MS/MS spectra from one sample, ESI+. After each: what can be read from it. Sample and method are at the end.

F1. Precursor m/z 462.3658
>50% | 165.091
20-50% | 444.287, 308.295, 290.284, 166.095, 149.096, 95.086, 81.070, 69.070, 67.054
Low-mass fragments fit 149.096 C10H13O+, 95.086 C7H11+, 81.070 C6H9+, 69.070 C5H9+, 67.054 C5H7+. Observed at 453 s.

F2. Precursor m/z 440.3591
>50% | 89.060 [C4H9O2+]
20-50% | 423.332 [C22H47O7+], 133.086 [C6H13O3+], 85.101 [C6H13+], 71.086 [C5H11+], 57.070 [C4H9+]
5-20% | 283.176 [C12H27O7+], 229.217 [C14H29O2+], 177.112 [C8H17O4+], 73.065 [C4H9O+]
[M+NH4]+ of C22H46O7; a weak lead is CCCCCCCCCCOCCOCCOCCOCCOCCOCCO or something close to it. Estimated probability 0.64. Observed at 459 s.
Candidates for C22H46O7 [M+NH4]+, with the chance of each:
- CCCCCCCCCCOCCOCCOCCOCCOCCOCCO, p=0.64
- CC(C)CCCCCCCOCCOCCOCCOCCOCCOCCO, p=0.06
- something else, p=0.30

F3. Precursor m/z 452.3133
>50% | 452.314 [C22H47NO6P+ (precursor)], 125.000 [C2H6O4P+], 104.107 [C5H14NO+], 86.097 [C5H12N+]
20-50% | 184.073 [C5H15NO4P+]
5-20% | 240.100 [C8H19NO5P+], 181.026 [C5H10O5P+], 95.086 [C7H11+], 71.073, 60.081 [C3H10N+]
C22H47NO6P+; most likely C22H46NO6P as [M+H]+. No structure assigned. Estimated probability 0.96. Observed at 432 s.

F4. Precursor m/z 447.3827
>50% | 151.075 [C9H11O2+], 149.096 [C10H13O+]
20-50% | 205.122 [C13H17O2+], 191.107 [C12H15O2+], 177.091 [C11H13O2+]
5-20% | 429.337, 135.081 [C9H11O+], 95.086 [C7H11+], 81.070 [C6H9+], 69.070 [C5H9+]
C29H51O3+; most likely C29H50O3 as [M+H]+. No structure assigned. Likely class: Prenol lipids. Estimated probability 0.78. Observed at 465 s.
Candidates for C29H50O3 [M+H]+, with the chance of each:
- Tocopherylquinone, CC1=C(C)C(=O)C(CCC(C)(O)CCCC(C)CCCC(C)CCCC(C)C)=C(C)C1=O, p=0.30
- Cc1c(O)c(C)c2c(c1CO)OC(C)(CCCC(C)CCCC(C)CCCC(C)C)CC2, p=0.18
- CC1=C(C)C2=C(CCC(C)(CCCC(C)CCCC(C)CCCC(C)C)O2)C(C)(O)C1=O, p=0.11
- COc1cc2c(c(C)c1C)OC(C)(CCCC(C)CCCC(C)CCCC(C)C)C(O)C2, p=0.04
- something else, p=0.37

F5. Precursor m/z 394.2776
>50% | 95.086 [C7H11+], 81.070 [C6H9+]
20-50% | 149.132 [C11H17+], 123.117 [C9H15+], 122.027 [C3H8NO2S+], 121.101 [C9H13+], 109.101 [C8H13+], 107.086 [C8H11+], 93.070 [C7H9+], 69.070 [C5H9+]
Tentatively S-geranylgeranyl-cysteine, CC(C)=CCCC(C)=CCCC(C)=CCCC(C)=CCSCC(N)C(=O)O (C23H39NO2S, [M+H]+). Estimated probability 0.59. Observed at 447 s.
Candidates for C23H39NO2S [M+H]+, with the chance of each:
- S-geranylgeranyl-cysteine, CC(C)=CCCC(C)=CCCC(C)=CCCC(C)=CCSCC(N)C(=O)O, p=0.59
- CC(C)=CCCC(C)=CCC(C=C(C)CCC=C(C)C)SCC(N)C(=O)O, p=0.06
- CC(C)=CCCC(C)=CCCC(C)=CCCC(C)=CCNC(CS)C(=O)O, p=0.05
- CC(C)=CCCC(C)=CCCC(C)=CCCC(C)=CCOC(=O)C(N)CS, p=0.03
- something else, p=0.27

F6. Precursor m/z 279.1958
>50% | 219.057, 201.046, 163.112 [C11H15O+], 149.023, 99.080 [C6H11O+], 71.086 [C5H11+]
20-50% | 151.112 [C10H15O+], 81.070 [C6H9+], 79.054 [C6H7+], 67.054 [C5H7+]
Composition C17H27O3+; not identified further. Estimated probability 0.99. Observed at 421 s.

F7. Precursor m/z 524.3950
>50% | 132.102 [C6H14NO2+], 86.096 [C5H12N+]
20-50% | 149.096 [C10H13O+]
5-20% | 425.345, 165.091 [C10H13O2+], 95.085 [C7H11+], 81.070 [C6H9+]
<5% | 119.086 [C9H11+], 93.070 [C7H9+], 69.070 [C5H9+]
Tentative composition C30H54NO6+. This ion alone may not settle the call. Estimated probability 0.73. Observed at 426 s.

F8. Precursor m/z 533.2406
>50% | 533.240 [C29H33N4O6+ (precursor)]
5-20% | 515.228 [C29H31N4O5+], 487.234 [C28H31N4O4+], 462.267, 231.113 [C13H15N2O2+], 192.101 [C11H14NO2+], 174.091 [C11H12NO+], 164.107 [C10H14NO+], 126.022, 104.107 [C5H14NO+]
Tentative composition C29H33N4O6+. Estimated probability 0.53. Observed at 434 s.

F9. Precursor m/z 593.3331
>50% | 301.155 [C17H21N2O3+], 180.102 [C10H14NO2+]
5-20% | 302.158, 273.160 [C16H21N2O2+]
<5% | 593.327, 467.236, 305.185 [C17H25N2O3+], 299.140 [C17H19N2O3+], 214.146, 120.081
C33H45N4O6+; most likely C33H44N4O6 as [M+H]+. No structure assigned. Estimated probability 0.86. Observed at 448 s.
Candidates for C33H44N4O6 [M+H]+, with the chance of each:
- Urobilinogen, CCC1=C(C)C(Cc2[nH]c(Cc3[nH]c(CC4NC(=O)C(C)=C4CC)c(C)c3CCC(=O)O)c(CCC(=O)O)c2C)NC1=O, p=0.30
- something else, p=0.70

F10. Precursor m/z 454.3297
>50% | 104.107 [C5H14NO+]
20-50% | 454.329 [C22H49NO6P+ (precursor)], 86.096 [C5H12N+]
5-20% | 184.074 [C5H15NO4P+], 125.000 [C2H6O4P+], 60.081 [C3H10N+]
<5% | 98.984, 75.044, 71.073, 57.070
Likely the lipid LPC O-14:0 (C22H48NO6P, [M+H]+). Estimated probability 0.81. Observed at 432 s.

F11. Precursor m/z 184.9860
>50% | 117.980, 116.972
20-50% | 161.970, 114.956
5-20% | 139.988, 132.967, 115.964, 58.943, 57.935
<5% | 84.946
Likely inorganic or metal-containing ion. Estimated probability 0.80. Observed at 415 s.

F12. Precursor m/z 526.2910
>50% | 149.096 [C10H13O+]
5-20% | 427.357, 385.273 [C25H37O3+], 95.086 [C7H11+], 93.070 [C7H9+], 91.054 [C7H7+], 81.070 [C6H9+], 79.054 [C6H7+], 67.054 [C5H7+], 62.060 [C2H8NO+]
Tentative composition C27H45NO7P+. Estimated probability 0.73. Observed at 438 s.

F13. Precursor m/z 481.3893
>50% | 149.096 [C10H13O+]
20-50% | 104.107
5-20% | 371.294, 151.076 [C9H11O2+], 125.000, 105.110, 95.086 [C7H11+], 86.097, 81.070 [C6H9+], 69.070 [C5H9+]
Tentative composition C29H53O5+. This ion alone may not settle the call. Estimated probability 0.70. Observed at 446 s.

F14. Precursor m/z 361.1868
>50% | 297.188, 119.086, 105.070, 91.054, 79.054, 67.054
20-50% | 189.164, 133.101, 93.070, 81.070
Low-mass fragments fit 133.101 C10H13+, 119.086 C9H11+, 105.070 C8H9+, 93.070 C7H9+, 91.054 C7H7+, 81.070 C6H9+, 79.054 C6H7+, 67.054 C5H7+. Possible markers: 91.054 (benzyl or tropylium). Ranked ion formulas (unconfirmed): C18H33O3S2+ (score 0.34, explains 100%). Observed at 429 s.

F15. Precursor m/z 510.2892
>50% | 151.076 [C9H11O2+]
20-50% | 126.022 [C2H8NO3S+]
5-20% | 510.288 [C27H44NO6S+ (precursor)], 360.220 [C18H34NO4S+], 205.123 [C13H17O2+], 191.107 [C12H15O2+], 123.081 [C8H11O+], 95.086 [C7H11+], 81.070 [C6H9+]
<5% | 177.092 [C11H13O2+]
Tentative composition C27H44NO6S+. Estimated probability 0.58. Observed at 458 s.

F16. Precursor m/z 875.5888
>50% | 438.298 [C21H45NO6P+], 266.284 [C18H36N+]
20-50% | 284.295 [C18H38NO+]
5-20% | 420.287 [C21H43NO5P+], 155.010 [C3H8O5P+], 84.081 [C5H10N+], 55.055 [C4H7+]
<5% | 98.984 [H4O4P+], 83.086, 69.070 [C5H9+]
Tentative composition C42H89N2O12P2+. Estimated probability 0.58. Observed at 467 s.

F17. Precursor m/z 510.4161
>50% | 151.076 [C9H11O2+]
20-50% | 429.336 [C28H45O3+], 191.107 [C12H15O2+]
5-20% | 205.123 [C13H17O2+], 177.091 [C11H13O2+], 165.091 [C10H13O2+], 149.096 [C10H13O+], 109.101 [C8H13+], 95.086 [C7H11+], 81.070 [C6H9+]
Tentative composition C30H56NO5+. Estimated probability 0.74. Observed at 444 s.

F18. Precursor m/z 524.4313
>50% | 165.091 [C10H13O2+], 149.096 [C10H13O+]
20-50% | 443.352 [C29H47O3+]
5-20% | 425.340 [C29H45O2+], 205.122 [C13H17O2+], 184.073 [C9H12O4+•], 163.075 [C10H11O2+], 95.086 [C7H11+], 81.070 [C6H9+], 69.070 [C5H9+]
C31H58NO5+; most likely C31H54O5 as [M+NH4]+. No structure assigned. Estimated probability 0.78. Observed at 464 s.

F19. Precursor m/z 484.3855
>50% | 89.060 [C4H9O2+]
20-50% | 467.358 [C24H51O8+], 133.086 [C6H13O3+], 85.101 [C6H13+], 71.086 [C5H11+], 57.070 [C4H9+]
5-20% | 327.202 [C14H31O8+], 229.216 [C14H29O2+], 177.113 [C8H17O4+], 120.081
[M+NH4]+ of C24H50O8; a weak lead is CCCCCCCCCCOCCOCCOCCOCCOCCOCCOCCO or something close to it. Estimated probability 0.66. Observed at 459 s.
Candidates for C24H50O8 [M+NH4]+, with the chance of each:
- CCCCCCCCCCOCCOCCOCCOCCOCCOCCOCCO, p=0.66
- something else, p=0.34

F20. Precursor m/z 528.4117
>50% | 89.060 [C4H9O2+]
20-50% | 511.387 [C26H55O9+], 133.086 [C6H13O3+], 85.101 [C6H13+], 71.086 [C5H11+], 57.070 [C4H9+]
5-20% | 229.215 [C14H29O2+], 177.112 [C8H17O4+], 151.075 [C9H11O2+], 95.086 [C7H11+]
[M+NH4]+ of C26H54O9; a weak lead is CCCCCCCCCCOCCOCCOCCOCCOCCOCCOCCOCCO or something close to it. Estimated probability 0.69. Observed at 460 s.
Candidates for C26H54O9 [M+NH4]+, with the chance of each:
- CCCCCCCCCCOCCOCCOCCOCCOCCOCCOCCOCCO, p=0.69
- something else, p=0.31

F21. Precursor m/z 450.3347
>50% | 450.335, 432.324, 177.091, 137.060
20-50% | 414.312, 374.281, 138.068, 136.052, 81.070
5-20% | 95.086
Neutral losses: H2O to 432.324, 2 H2O to 414.312. Ranked ion formulas (unconfirmed): C23H49NO5P+ (score 0.56, explains 100%); C25H44N3O4+ (score 0.20, explains 100%). Top candidate: [M+H]+ of C23H48NO5P. If C23H49NO5P+: fragment formulas: 432.324 C23H47NO4P+, 414.312 C23H45NO3P+, 374.281 C20H41NO3P+, 177.091 C11H13O2+, 137.060 C8H9O2+, 95.086 C7H11+, 81.070 C6H9+. Observed at 455 s.

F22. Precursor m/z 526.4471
>50% | 149.096 [C10H13O+]
5-20% | 427.358 [C29H47O2+], 385.274, 95.086 [C7H11+], 93.070 [C7H9+], 91.054 [C7H7+], 81.070 [C6H9+], 79.054 [C6H7+], 67.054 [C5H7+], 62.060 [C2H8NO+]
Tentative composition C31H60NO5+. This ion alone may not settle the call. Estimated probability 0.57. Observed at 439 s.

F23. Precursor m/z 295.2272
>50% | 277.216 [C18H29O2+], 179.143 [C12H19O+], 93.070 [C7H9+]
20-50% | 135.117 [C10H15+], 99.081 [C6H11O+], 95.086 [C7H11+], 81.070 [C6H9+], 79.054 [C6H7+], 71.086 [C5H11+], 67.054 [C5H7+]
Tentatively the lipid FA 18:3;O (C18H30O3, [M+H]+). Estimated probability 0.54. Observed at 448 s.

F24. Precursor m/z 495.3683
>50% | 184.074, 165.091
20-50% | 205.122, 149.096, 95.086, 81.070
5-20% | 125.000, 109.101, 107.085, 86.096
Low-mass fragments fit 149.096 C10H13O+, 109.101 C8H13+, 107.085 C8H11+, 95.086 C7H11+, 86.096 C5H12N+, 81.070 C6H9+. Observed at 421 s.

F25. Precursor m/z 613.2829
>50% | 480.278, 462.267, 126.022 [C2H8NO3S+]
20-50% | 498.289, 337.252
5-20% | 516.299 [C26H46NO7S+], 319.242, 227.143 [C16H19O+], 209.133, 208.064 [C7H14NO4S+]
Composition C26H49N2O10S2+; not identified further. Likely class: Steroids and steroid derivatives. Estimated probability 0.97. Observed at 415 s.

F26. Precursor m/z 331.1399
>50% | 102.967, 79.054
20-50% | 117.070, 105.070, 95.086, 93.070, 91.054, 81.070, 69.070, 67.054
Ranked ion formulas (unconfirmed): C16H27O3S2+ (score 0.61, explains 100%). If C16H27O3S2+: peaks explained: 117.070 C9H9+, 105.070 C8H9+, 102.967 C3H3S2+, 95.086 C7H11+, 93.070 C7H9+, 91.054 C7H7+, 81.070 C6H9+, 79.054 C6H7+, 69.070 C5H9+, 67.054 C5H7+. Observed at 434 s.

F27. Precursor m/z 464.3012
>50% | 197.081 [C10H13O4+], 149.096 [C10H13O+]
20-50% | 151.076 [C9H11O2+], 95.086 [C7H11+], 81.070 [C6H9+]
5-20% | 189.091 [C12H13O2+], 150.100, 130.050, 109.101 [C8H13+], 69.070 [C5H9+]
Tentative composition C26H42NO6+. Estimated probability 0.89. Observed at 454 s.

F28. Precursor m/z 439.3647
>50% | 439.364 [C24H47N4O3+ (precursor)], 70.065 [C4H8N+]
20-50% | 158.092 [C6H12N3O2+], 116.071 [C5H10NO2+]
5-20% | 175.119 [C6H15N4O2+], 112.087 [C5H10N3+], 109.101 [C8H13+], 95.085 [C7H11+], 81.070 [C6H9+], 67.054 [C5H7+]
Tentatively the lipid FA 18:1 amide of arginine (C24H46N4O3, [M+H]+). Estimated probability 0.51. Observed at 422 s.

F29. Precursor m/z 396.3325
>50% | 379.305 [C20H43O6+], 89.060 [C4H9O2+]
20-50% | 239.149 [C10H23O6+], 133.086 [C6H13O3+], 85.101 [C6H13+], 71.086 [C5H11+], 57.070 [C4H9+]
5-20% | 272.127, 229.216, 177.113 [C8H17O4+]
[M+NH4]+ of C20H42O6; a weak lead is 2-[2-[2-[2-(2-decoxyethoxy)ethoxy]ethoxy]ethoxy]ethanol, CCCCCCCCCCOCCOCCOCCOCCOCCO or something close to it. Estimated probability 0.52. Observed at 458 s.
Candidates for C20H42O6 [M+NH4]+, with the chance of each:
- 2-[2-[2-[2-(2-decoxyethoxy)ethoxy]ethoxy]ethoxy]ethanol, CCCCCCCCCCOCCOCCOCCOCCOCCO, p=0.52
- CCCCC(C)CCCCOCCOCCOCCOCCOCCO, p=0.06
- CCCCCCC(C)CCOCCOCCOCCOCCOCCO, p=0.05
- CC(C)CCCCCCCOCCOCCOCCOCCOCCO, p=0.04
- CCCCCC(C)CCCOCCOCCOCCOCCOCCO, p=0.04
- something else, p=0.29

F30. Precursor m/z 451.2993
>50% | 179.049, 162.022 [C5H8NO3S+], 81.070 [C6H9+], 76.022 [C2H6NS+]
20-50% | 116.017 [C4H6NOS+], 109.101 [C8H13+], 107.085 [C8H11+], 95.086 [C7H11+], 93.070 [C7H9+], 69.070 [C5H9+]
C25H43N2O3S+; most likely C25H42N2O3S as [M+H]+. No structure assigned. Estimated probability 0.77. Observed at 420 s.
Candidates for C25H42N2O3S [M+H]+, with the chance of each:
- S-[(2E,6E,10E)-geranylgeranyl]-cysteinylglycine, CC(C)=CCCC(C)=CCCC(C)=CCCC(C)=CCSCC(N)C(=O)NCC(=O)O, p=0.47
- something else, p=0.53

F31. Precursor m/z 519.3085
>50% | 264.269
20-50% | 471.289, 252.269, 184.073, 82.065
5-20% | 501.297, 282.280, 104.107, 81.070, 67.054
Neutral losses: H2O to 501.297. Low-mass fragments fit 104.107 C5H14NO+, 82.065 C5H8N+, 81.070 C6H9+, 67.054 C5H7+. Observed at 420 s.

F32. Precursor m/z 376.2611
>50% | 376.261 [C21H34N3O3+ (precursor)], 151.076 [C9H11O2+]
5-20% | 358.250 [C21H32N3O2+], 191.107 [C12H15O2+], 187.112 [C13H15O+], 150.068 [C9H10O2+•], 149.096 [C10H13O+], 123.081 [C8H11O+], 122.073, 95.086 [C7H11+]
C21H34N3O3+; most likely C21H33N3O3 as [M+H]+. No structure assigned. Estimated probability 0.71. Observed at 462 s.

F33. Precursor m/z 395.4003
>50% | 395.399 [C25H51N2O+ (precursor)], 84.081 [C5H10N+], 58.065 [C3H8N+]
20-50% | 271.120, 123.117 [C9H15+]
5-20% | 272.128, 256.263 [C16H34NO+], 226.123, 212.107, 81.070 [C6H9+]
Likely N-(2,2,6,6-tetramethylpiperidin-4-yl)hexadecanamide, CCCCCCCCCCCCCCCC(=O)NC1CC(C)(C)NC(C)(C)C1 or a close isomer (C25H50N2O, [M+H]+). Estimated probability 0.73. Observed at 432 s.
Candidates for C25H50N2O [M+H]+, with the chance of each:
- N-(2,2,6,6-tetramethylpiperidin-4-yl)hexadecanamide, CCCCCCCCCCCCCCCC(=O)NC1CC(C)(C)NC(C)(C)C1, p=0.73
- something else, p=0.27

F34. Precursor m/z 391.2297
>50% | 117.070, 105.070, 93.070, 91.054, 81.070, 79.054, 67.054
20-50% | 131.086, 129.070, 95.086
Ranked ion formulas (unconfirmed): C23H35O3S+ (score 0.76, explains 100%). If C23H35O3S+: peaks explained: 131.086 C10H11+, 129.070 C10H9+, 117.070 C9H9+, 105.070 C8H9+, 95.086 C7H11+, 93.070 C7H9+, 91.054 C7H7+, 81.070 C6H9+, 79.054 C6H7+, 67.054 C5H7+. Observed at 447 s.

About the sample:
Source: Mus musculus
Mass spectrometer: Q Exactive
Data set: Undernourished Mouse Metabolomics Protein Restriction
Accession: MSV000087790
